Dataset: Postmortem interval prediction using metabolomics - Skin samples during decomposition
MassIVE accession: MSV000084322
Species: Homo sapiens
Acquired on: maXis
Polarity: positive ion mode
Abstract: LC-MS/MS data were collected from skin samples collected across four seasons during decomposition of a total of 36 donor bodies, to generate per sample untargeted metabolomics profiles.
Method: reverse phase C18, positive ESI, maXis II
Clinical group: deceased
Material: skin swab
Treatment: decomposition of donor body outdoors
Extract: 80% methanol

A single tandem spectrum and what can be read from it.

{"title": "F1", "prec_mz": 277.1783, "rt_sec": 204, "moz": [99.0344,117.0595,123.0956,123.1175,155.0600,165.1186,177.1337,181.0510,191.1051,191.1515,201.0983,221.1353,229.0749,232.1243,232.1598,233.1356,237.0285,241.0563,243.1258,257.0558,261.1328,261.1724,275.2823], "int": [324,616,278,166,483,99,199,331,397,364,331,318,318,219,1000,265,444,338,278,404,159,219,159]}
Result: Ion formula probably C15H26NaO3+. This ion alone may not settle the call. Much of the strong signal is not assigned to this ion.
